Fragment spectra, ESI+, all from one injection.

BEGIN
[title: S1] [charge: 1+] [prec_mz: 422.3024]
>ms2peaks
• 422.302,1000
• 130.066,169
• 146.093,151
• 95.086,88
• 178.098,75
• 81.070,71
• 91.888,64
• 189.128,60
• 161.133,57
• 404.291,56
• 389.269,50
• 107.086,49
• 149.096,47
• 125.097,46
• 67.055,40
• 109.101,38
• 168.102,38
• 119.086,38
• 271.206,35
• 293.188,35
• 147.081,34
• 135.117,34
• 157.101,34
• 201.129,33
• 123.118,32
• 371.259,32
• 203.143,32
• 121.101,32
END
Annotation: Ion formula probably C23H40N3O4+. This scan alone may not settle the call. (p = 0.76). Eluted at 4.4 min.
Assigned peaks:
67.055 C5H7+
81.070 C6H9+
95.086 C7H11+
107.086 C8H11+
109.101 C8H13+
119.086 C9H11+
121.101 C9H13+
123.118 C9H15+
125.097 C8H13O+
130.066 C9H8N+
135.117 C10H15+
146.093 C5H12N3O2+
147.081 C10H11O+
149.096 C10H13O+
157.101 C12H13+
161.133 C12H17+
168.102 C9H14NO2+
178.098 C9H12N3O+
189.128 C13H17O+
201.129 C14H17O+
203.143 C14H19O+
271.206 C19H27O+
293.188 C16H25N2O3+
389.269 C22H35N3O3+•
404.291 C23H38N3O3+ (H2O lost)
422.302 C23H40N3O4+ (precursor)

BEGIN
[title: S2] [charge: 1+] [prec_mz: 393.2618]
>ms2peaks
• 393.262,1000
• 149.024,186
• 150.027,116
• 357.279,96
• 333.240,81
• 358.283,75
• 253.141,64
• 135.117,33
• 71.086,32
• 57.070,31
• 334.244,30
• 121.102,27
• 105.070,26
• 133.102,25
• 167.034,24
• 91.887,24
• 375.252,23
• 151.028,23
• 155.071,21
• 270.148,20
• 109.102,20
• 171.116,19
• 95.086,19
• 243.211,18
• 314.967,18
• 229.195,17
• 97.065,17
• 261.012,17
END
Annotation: The ion is C21H38NaO5+. This scan alone may not settle the call. Eluted at 4.6 min.

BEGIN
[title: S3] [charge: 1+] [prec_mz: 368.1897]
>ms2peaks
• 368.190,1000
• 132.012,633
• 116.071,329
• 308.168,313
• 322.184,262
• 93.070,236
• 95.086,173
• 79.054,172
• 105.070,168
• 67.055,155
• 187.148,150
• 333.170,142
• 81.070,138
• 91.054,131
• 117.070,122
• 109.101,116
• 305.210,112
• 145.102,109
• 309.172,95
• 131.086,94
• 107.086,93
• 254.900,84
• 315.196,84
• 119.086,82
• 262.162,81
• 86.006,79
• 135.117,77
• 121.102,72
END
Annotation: Likely formula C19H29NO4S ([M+H]+, ion C19H30NO4S+). (p = 0.87). Eluted at 4.1 min.
Assigned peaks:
67.055 C5H7+
79.054 C6H7+
81.070 C6H9+
86.006 C3H4NS+
91.054 C7H7+
93.070 C7H9+
95.086 C7H11+
105.070 C8H9+
107.086 C8H11+
109.101 C8H13+
116.071 C5H10NO2+
117.070 C9H9+
119.086 C9H11+
121.102 C9H13+
131.086 C10H11+
132.012 C4H6NO2S+
135.117 C10H15+
145.102 C11H13+
187.148 C14H19+
262.162 C16H24NS+
322.184 C18H28NO2S+ (CH2O2 lost)
368.190 C19H30NO4S+ (precursor)

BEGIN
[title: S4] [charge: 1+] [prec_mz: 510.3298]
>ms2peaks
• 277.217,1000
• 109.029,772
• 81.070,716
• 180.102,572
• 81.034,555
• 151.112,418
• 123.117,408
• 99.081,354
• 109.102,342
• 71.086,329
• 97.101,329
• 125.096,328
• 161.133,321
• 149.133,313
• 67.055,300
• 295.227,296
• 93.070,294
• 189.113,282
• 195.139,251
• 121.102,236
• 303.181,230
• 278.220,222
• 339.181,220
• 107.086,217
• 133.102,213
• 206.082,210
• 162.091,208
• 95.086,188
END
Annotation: Ion formula probably C24H48NO10+. This scan alone may not settle the call. (p = 0.70). Eluted at 3.5 min.
Assigned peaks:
67.055 C5H7+
71.086 C5H11+
81.034 C5H5O+
81.070 C6H9+
93.070 C7H9+
95.086 C7H11+
97.101 C7H13+
99.081 C6H11O+
107.086 C8H11+
109.029 C6H5O2+
109.102 C8H13+
121.102 C9H13+
123.117 C9H15+
125.096 C8H13O+
133.102 C10H13+
149.133 C11H17+
151.112 C10H15O+
161.133 C12H17+
162.091 C10H12NO+
180.102 C10H14NO2+
189.113 C9H17O4+
195.139 C12H19O2+
206.082 C11H12NO3+
277.217 C18H29O2+
303.181 C15H27O6+

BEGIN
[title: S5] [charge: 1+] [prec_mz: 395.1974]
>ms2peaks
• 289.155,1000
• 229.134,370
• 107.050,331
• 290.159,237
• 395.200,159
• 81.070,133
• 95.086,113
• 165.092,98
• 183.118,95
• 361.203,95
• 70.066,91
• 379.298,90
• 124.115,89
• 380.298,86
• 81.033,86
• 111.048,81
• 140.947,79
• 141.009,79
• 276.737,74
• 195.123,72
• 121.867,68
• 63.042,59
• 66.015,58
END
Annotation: Ion formula probably C23H27N2O4+. (p = 0.54). Eluted at 4.1 min.
Assigned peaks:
70.066 C4H8N+
81.033 C5H5O+
81.070 C6H9+
95.086 C7H11+
107.050 C7H7O+
165.092 C10H13O2+
183.118 C14H15+
229.134 C14H17N2O+
289.155 C16H21N2O3+
395.200 C23H27N2O4+ (precursor)

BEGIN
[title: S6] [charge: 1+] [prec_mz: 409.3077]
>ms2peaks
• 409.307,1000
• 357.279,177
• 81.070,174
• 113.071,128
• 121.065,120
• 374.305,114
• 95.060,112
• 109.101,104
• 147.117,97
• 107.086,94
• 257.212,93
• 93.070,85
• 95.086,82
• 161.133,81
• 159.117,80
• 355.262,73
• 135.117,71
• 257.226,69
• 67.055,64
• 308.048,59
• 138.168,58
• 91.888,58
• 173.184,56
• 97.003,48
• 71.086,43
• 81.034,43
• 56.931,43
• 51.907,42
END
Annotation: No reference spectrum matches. No formula scored well. Small ions: 161.133 C12H17+, 159.117 C12H15+, 147.117 C11H15+, 135.117 C10H15+, 121.065 C8H9O+, 113.071 C5H9N2O+, 109.101 C8H13+, 107.086 C8H11+, 95.086 C7H11+, 95.060 C5H7N2+, 93.070 C7H9+, 81.070 C6H9+, 81.034 C5H5O+, 71.086 C5H11+, 67.055 C5H7+. Eluted at 4.4 min.

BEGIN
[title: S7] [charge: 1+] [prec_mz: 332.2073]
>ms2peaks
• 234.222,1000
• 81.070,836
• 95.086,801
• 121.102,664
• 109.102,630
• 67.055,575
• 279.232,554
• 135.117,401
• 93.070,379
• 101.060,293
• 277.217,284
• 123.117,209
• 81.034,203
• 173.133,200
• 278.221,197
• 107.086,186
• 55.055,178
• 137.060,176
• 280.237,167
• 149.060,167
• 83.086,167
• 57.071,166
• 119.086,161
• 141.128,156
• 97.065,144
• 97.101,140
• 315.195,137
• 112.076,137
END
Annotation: Ion formula probably C16H30NO6+. This spectrum alone may not be enough to confirm it. (p = 0.68). Eluted at 4.3 min.
Assigned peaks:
55.055 C4H7+
57.071 C4H9+
67.055 C5H7+
81.034 C5H5O+
81.070 C6H9+
83.086 C6H11+
93.070 C7H9+
95.086 C7H11+
97.065 C6H9O+
97.101 C7H13+
101.060 C5H9O2+
107.086 C8H11+
109.102 C8H13+
119.086 C9H11+
121.102 C9H13+
123.117 C9H15+
135.117 C10H15+
137.060 C8H9O2+
141.128 C9H17O+
149.060 C9H9O2+
173.133 C13H17+

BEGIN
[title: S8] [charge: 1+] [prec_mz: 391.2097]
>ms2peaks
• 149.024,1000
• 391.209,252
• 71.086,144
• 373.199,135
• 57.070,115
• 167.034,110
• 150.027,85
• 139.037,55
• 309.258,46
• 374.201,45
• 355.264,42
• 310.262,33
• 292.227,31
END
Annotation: Ion formula probably C20H32NaO6+. (p = 0.67). Eluted at 3.7 min.
Assigned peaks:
57.070 C4H9+
71.086 C5H11+
139.037 C5H8NaO3+
149.024 C8H5O3+
167.034 C8H7O4+
373.199 C20H30NaO5+ (H2O lost)
391.209 C20H32NaO6+ (precursor)

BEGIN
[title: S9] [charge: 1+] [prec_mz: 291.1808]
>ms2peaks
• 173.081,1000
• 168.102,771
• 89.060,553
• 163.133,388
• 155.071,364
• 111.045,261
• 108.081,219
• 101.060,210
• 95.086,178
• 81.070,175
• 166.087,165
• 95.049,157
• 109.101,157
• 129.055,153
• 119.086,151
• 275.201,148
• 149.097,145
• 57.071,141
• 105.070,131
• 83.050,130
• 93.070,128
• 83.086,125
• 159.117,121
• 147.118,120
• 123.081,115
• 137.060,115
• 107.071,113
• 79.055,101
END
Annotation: Likely formula C14H26O6 ([M+H]+, ion C14H27O6+). (p = 0.90). Eluted at 3.9 min.
Assigned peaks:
57.071 C4H9+
79.055 C6H7+
81.070 C6H9+
83.050 C5H7O+
83.086 C6H11+
89.060 C4H9O2+
93.070 C7H9+
95.049 C6H7O+
95.086 C7H11+
101.060 C5H9O2+
105.070 C8H9+
107.071 C4H11O3+
109.101 C8H13+
111.045 C6H7O2+
119.086 C9H11+
123.081 C8H11O+
129.055 C6H9O3+
137.060 C8H9O2+
147.118 C11H15+
149.097 C10H13O+
155.071 C8H11O3+
159.117 C12H15+
163.133 C8H19O3+
173.081 C8H13O4+
Candidates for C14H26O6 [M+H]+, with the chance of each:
6-[2-(2-butoxyethoxy)ethoxy]-6-oxohexanoic acid, CCCCOCCOCCOC(=O)CCCCC(=O)O: 46%
none of these: 54%

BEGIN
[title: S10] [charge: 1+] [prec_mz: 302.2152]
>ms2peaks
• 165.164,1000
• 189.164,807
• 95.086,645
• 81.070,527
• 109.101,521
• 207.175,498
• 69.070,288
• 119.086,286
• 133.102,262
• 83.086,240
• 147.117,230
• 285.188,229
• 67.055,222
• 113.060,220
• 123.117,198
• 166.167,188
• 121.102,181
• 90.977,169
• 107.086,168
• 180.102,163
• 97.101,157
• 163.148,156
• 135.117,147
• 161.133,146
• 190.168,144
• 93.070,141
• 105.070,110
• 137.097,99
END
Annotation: Ion formula probably C16H32NO2S+. (p = 0.81). Eluted at 4.5 min.
Assigned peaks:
67.055 C5H7+
69.070 C5H9+
81.070 C6H9+
83.086 C6H11+
93.070 C7H9+
95.086 C7H11+
97.101 C7H13+
105.070 C8H9+
107.086 C8H11+
109.101 C8H13+
113.060 C6H9O2+
119.086 C9H11+
121.102 C9H13+
123.117 C9H15+
133.102 C10H13+
135.117 C10H15+
137.097 C9H13O+
147.117 C11H15+
161.133 C12H17+
163.148 C12H19+
165.164 C12H21+
189.164 C14H21+
207.175 C14H23O+ (C2H9NOS lost)
285.188 C16H29O2S+ (NH3 lost)

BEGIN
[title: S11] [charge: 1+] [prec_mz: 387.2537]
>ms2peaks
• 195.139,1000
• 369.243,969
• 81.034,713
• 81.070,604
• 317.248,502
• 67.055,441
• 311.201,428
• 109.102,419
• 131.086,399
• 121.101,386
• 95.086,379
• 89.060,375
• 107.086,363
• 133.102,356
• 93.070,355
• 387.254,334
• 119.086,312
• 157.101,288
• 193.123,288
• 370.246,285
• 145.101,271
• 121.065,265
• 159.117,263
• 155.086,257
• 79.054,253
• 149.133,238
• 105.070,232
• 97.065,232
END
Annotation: Likely formula C24H34O4 ([M+H]+, ion C24H35O4+). (p = 0.77). Eluted at 4.4 min.
Assigned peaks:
67.055 C5H7+
79.054 C6H7+
81.034 C5H5O+
81.070 C6H9+
93.070 C7H9+
95.086 C7H11+
97.065 C6H9O+
105.070 C8H9+
107.086 C8H11+
109.102 C8H13+
119.086 C9H11+
121.065 C8H9O+
121.101 C9H13+
131.086 C10H11+
133.102 C10H13+
145.101 C11H13+
149.133 C11H17+
155.086 C12H11+
157.101 C12H13+
159.117 C12H15+
193.123 C12H17O2+
195.139 C12H19O2+
311.201 C21H27O2+ (C3H8O2 lost)
317.248 C21H33O2+ (C3H2O2 lost)
369.243 C24H33O3+ (H2O lost)
387.254 C24H35O4+ (precursor)

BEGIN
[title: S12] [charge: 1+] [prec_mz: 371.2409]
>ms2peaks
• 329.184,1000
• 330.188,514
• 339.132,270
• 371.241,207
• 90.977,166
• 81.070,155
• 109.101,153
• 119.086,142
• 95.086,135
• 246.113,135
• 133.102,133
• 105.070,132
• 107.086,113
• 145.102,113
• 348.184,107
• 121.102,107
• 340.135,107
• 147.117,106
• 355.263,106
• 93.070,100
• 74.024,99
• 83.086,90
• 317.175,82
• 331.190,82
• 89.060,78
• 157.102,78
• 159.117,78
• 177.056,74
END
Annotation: The ion is C18H36NaO6+. This ion alone may not settle the call. Much of the strong signal is not assigned to this ion. Eluted at 3.6 min.

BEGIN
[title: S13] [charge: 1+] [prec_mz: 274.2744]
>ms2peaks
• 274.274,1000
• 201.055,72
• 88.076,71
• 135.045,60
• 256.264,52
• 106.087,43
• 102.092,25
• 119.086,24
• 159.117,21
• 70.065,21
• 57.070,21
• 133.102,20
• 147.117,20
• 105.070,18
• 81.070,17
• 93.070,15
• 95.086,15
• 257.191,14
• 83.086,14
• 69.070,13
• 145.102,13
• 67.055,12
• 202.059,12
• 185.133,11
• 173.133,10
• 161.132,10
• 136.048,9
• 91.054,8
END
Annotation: Ion formula probably C16H36NO2+. (p = 0.85). Eluted at 4.5 min.
Assigned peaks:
57.070 C4H9+
67.055 C5H7+
69.070 C5H9+
70.065 C4H8N+
81.070 C6H9+
83.086 C6H11+
88.076 C4H10NO+
93.070 C7H9+
95.086 C7H11+
102.092 C5H12NO+
106.087 C4H12NO2+
256.264 C16H34NO+ (H2O lost)
274.274 C16H36NO2+ (precursor)

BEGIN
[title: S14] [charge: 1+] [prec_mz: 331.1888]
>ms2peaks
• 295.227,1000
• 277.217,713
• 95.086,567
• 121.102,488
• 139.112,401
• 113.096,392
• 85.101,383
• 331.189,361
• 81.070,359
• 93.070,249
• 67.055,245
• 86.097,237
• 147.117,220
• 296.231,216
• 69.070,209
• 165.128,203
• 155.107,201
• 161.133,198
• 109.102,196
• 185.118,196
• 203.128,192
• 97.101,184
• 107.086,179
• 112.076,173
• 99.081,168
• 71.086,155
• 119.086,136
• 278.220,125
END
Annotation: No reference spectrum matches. No formula scored well. Small ions: 165.128 C11H17O+, 161.133 C12H17+, 155.107 C9H15O2+, 147.117 C11H15+, 139.112 C9H15O+, 121.102 C9H13+, 119.086 C9H11+, 113.096 C7H13O+, 112.076 C6H10NO+, 109.102 C8H13+, 107.086 C8H11+, 99.081 C6H11O+, 97.101 C7H13+, 95.086 C7H11+, 93.070 C7H9+, 86.097 C5H12N+, 85.101 C6H13+, 81.070 C6H9+, 71.086 C5H11+, 69.070 C5H9+, 67.055 C5H7+. Eluted at 4.4 min.

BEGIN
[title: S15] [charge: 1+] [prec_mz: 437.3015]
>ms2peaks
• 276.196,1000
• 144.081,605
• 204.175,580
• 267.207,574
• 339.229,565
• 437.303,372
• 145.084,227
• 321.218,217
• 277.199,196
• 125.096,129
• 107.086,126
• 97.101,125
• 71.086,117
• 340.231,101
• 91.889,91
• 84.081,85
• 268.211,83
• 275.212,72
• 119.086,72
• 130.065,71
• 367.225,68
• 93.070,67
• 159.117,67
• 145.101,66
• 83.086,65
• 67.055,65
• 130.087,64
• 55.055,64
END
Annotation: Likely formula C24H40N2O5 ([M+H]+, ion C24H41N2O5+). (p = 0.80). Eluted at 4.3 min.
Assigned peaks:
55.055 C4H7+
67.055 C5H7+
71.086 C5H11+
83.086 C6H11+
84.081 C5H10N+
93.070 C7H9+
97.101 C7H13+
107.086 C8H11+
119.086 C9H11+
125.096 C8H13O+
130.065 C9H8N+
130.087 C6H12NO2+
144.081 C10H10N+
145.101 C11H13+
159.117 C12H15+
204.175 C14H22N+
267.207 C15H27N2O2+
275.212 C17H27N2O+
276.196 C17H26NO2+
321.218 C18H29N2O3+
339.229 C18H31N2O4+ (C6H10O lost)
437.303 C24H41N2O5+ (precursor)

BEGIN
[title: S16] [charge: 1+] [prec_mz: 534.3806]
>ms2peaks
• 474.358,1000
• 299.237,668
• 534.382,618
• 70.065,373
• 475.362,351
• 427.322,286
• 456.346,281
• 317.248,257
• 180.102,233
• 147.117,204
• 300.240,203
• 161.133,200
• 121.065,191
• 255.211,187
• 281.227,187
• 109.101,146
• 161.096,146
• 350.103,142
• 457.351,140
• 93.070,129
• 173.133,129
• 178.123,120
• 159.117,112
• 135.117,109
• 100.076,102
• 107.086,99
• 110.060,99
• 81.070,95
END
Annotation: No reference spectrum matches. Tentative formulas, best first: C31H52NO6+, score 0.47. Small ions: 173.133 C13H17+, 161.133 C12H17+, 159.117 C12H15+, 147.117 C11H15+, 135.117 C10H15+, 121.065 C8H9O+, 110.060 C6H8NO+, 109.101 C8H13+, 107.086 C8H11+, 100.076 C5H10NO+, 93.070 C7H9+, 81.070 C6H9+, 70.065 C4H8N+. Eluted at 3.8 min.

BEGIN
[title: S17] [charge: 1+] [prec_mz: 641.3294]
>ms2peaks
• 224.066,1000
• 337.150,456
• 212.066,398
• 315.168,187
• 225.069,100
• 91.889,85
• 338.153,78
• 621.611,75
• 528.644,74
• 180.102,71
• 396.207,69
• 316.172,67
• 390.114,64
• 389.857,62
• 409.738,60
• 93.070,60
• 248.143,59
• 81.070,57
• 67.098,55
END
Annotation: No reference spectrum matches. No formula scored well. Small ions: 93.070 C7H9+, 81.070 C6H9+. Eluted at 4.5 min.

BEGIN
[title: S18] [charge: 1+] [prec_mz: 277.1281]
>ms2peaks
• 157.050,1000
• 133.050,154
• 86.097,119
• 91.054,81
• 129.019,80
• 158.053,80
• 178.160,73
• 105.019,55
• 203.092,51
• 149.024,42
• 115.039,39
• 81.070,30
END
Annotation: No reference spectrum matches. No formula scored well. Small ions: 157.050 C7H9O4+, 133.050 C5H9O4+, 129.019 C5H5O4+, 105.019 C3H5O4+, 86.097 C5H12N+. Eluted at 3.7 min.

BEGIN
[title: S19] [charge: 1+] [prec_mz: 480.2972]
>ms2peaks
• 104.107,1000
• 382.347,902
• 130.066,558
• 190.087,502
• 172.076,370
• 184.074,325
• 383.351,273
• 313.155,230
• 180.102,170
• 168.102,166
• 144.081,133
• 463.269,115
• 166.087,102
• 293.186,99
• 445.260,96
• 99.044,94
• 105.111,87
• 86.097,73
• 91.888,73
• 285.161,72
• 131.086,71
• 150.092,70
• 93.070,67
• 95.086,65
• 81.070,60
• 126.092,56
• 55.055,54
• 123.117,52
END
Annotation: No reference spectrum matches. No formula scored well. Small ions: 168.102 C9H14NO2+, 166.087 C9H12NO2+, 150.092 C9H12NO+, 144.081 C10H10N+, 131.086 C10H11+, 130.066 C9H8N+, 126.092 C7H12NO+, 123.117 C9H15+, 104.107 C5H14NO+, 99.044 C5H7O2+, 95.086 C7H11+, 93.070 C7H9+, 86.097 C5H12N+, 81.070 C6H9+, 55.055 C4H7+. Eluted at 3.8 min.

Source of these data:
Organism: Homo sapiens
Instrument: Q Exactive
This injection: material: feces; extract: methanol-water (1:1); treatment: vegan diet; material form: aqueous; method: Q Exactive, C18 reverse phase, positive mode
Data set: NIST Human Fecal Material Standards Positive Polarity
